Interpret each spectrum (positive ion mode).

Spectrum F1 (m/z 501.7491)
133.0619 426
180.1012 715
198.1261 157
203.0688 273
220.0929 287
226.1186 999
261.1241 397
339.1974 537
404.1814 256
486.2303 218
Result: Not annotated. RT 170 s.

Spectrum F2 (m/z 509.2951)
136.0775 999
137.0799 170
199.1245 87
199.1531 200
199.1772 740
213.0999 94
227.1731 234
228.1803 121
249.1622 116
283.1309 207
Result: Ion formula probably C25H41N4O7+. Much of the strong signal is not assigned to this ion. RT 177 s.

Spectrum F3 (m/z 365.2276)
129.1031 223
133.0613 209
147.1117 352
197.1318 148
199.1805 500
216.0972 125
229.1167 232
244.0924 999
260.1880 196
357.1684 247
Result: Not annotated. RT 185 s.

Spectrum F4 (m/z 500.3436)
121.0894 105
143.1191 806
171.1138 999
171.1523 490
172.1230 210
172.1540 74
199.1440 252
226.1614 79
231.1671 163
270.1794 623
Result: Ion formula probably C24H46N5O6+. RT 206 s.

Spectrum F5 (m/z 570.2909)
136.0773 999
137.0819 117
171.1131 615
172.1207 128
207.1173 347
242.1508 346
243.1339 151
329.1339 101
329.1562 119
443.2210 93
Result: Ion formula probably C29H40N5O7+. Confidence 0.66. RT 207 s.
Chance of each structure for C29H39N5O7 [M+H]+: DADLE, CC(C)CC(NC(=O)C(Cc1ccccc1)NC(=O)CNC(=O)C(C)NC(=O)C(N)Cc1ccc(O)cc1)C(=O)O (28%); CCCCC(NC(=O)C(Cc1ccccc1)NC(=O)CNC(=O)C(C)NC(=O)C(N)Cc1ccc(O)cc1)C(=O)O (3%); not listed (69%)
Annotated peaks: 171.1131 C8H15N2O2+; 207.1173 C16H15+; 243.1339 C11H19N2O4+; 329.1339 C14H21N2O7+; 329.1562 C14H23N3O6+•

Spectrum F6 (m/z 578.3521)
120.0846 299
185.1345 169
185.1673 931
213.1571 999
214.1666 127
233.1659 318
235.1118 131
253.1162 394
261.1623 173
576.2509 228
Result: Ion formula probably C29H48N5O7+. Confidence 0.80. RT 224 s.
Chance of each structure for C29H47N5O7 [M+H]+: CC(C)CC(NC(=O)C(CC(C)C)NC(=O)C(N)C(C)C)C(=O)NC(Cc1ccccc1)C(=O)NC(CO)C(=O)O (in silico) (11%); CCC(C)C(NC(=O)C(CO)NC(=O)C(NC(=O)C(NC(=O)C(N)Cc1ccccc1)C(C)CC)C(C)C)C(=O)O (8%); not listed (81%)
Annotated peaks: 214.1666 C9H20N5O+; 235.1118 C17H15O+; 261.1623 C20H21+

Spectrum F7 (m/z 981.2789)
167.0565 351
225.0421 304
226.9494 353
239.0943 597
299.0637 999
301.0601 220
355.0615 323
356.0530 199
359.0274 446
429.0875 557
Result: Reads as siloxane background ion. Confidence 0.95. RT 603 s.

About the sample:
Source given for the study: animalia
Acquired on: maXis
Preparation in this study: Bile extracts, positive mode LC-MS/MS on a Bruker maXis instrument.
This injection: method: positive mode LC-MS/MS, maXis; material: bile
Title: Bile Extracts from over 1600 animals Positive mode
Keywords: Bile Acids, Animals, Bile Salts
Repository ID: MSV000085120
